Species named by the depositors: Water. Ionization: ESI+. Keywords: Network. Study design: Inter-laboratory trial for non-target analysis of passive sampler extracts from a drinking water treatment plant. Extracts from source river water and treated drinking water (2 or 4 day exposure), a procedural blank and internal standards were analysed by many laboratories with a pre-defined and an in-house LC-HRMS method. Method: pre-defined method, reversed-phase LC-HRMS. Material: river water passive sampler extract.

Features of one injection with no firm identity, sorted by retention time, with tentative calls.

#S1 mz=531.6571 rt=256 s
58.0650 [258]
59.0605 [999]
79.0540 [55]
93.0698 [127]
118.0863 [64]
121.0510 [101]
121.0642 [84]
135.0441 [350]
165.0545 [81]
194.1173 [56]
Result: By mass alone: 118.0863 C5H12NO2+, 93.0698 C7H9+, 79.0540 C6H7+, 59.0605 C2H7N2+, 58.0650 C3H8N+.

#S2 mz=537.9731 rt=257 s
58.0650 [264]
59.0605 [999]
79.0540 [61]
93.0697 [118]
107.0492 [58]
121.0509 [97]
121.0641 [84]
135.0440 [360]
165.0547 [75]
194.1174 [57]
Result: By mass alone: 107.0492 C7H7O+, 93.0697 C7H9+, 79.0540 C6H7+, 59.0605 C2H7N2+, 58.0650 C3H8N+.

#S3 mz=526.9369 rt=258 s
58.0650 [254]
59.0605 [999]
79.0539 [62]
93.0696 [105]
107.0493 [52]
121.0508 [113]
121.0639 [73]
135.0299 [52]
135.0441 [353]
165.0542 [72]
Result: By mass alone: 135.0299 C5H3N4O+, 107.0493 C7H7O+, 93.0696 C7H9+, 79.0539 C6H7+, 59.0605 C2H7N2+, 58.0650 C3H8N+.

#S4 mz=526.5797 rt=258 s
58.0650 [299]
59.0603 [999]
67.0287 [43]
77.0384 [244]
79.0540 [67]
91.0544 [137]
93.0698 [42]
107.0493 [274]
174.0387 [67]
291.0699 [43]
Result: By mass alone: 107.0493 C7H7O+, 91.0544 C7H7+, 79.0540 C6H7+, 77.0384 C6H5+, 59.0603 C2H7N2+, 58.0650 C3H8N+.

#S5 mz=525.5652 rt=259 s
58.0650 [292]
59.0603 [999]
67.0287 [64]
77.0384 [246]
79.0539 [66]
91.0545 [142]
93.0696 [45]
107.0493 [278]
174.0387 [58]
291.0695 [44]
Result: By mass alone: 107.0493 C7H7O+, 91.0545 C7H7+, 79.0539 C6H7+, 77.0384 C6H5+, 67.0287 C3H3N2+, 59.0603 C2H7N2+, 58.0650 C3H8N+.

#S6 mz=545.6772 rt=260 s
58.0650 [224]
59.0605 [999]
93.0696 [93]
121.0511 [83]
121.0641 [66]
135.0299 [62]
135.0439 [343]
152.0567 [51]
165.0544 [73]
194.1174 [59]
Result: By mass alone: 135.0299 C5H3N4O+, 93.0696 C7H9+, 59.0605 C2H7N2+, 58.0650 C3H8N+.

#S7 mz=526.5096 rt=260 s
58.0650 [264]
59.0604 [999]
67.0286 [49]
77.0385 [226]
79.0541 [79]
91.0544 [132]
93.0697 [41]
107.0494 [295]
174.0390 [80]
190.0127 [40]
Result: Ranked ion formulas (unconfirmed): C35H64N3+ 0.09. By mass alone: 107.0494 C7H7O+, 91.0544 C7H7+, 79.0541 C6H7+, 77.0385 C6H5+, 59.0604 C2H7N2+, 58.0650 C3H8N+.

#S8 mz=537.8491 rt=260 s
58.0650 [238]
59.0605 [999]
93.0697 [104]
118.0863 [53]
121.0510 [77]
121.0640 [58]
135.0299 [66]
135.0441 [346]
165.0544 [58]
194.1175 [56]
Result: By mass alone: 135.0299 C5H3N4O+, 118.0863 C5H12NO2+, 93.0697 C7H9+, 59.0605 C2H7N2+, 58.0650 C3H8N+.
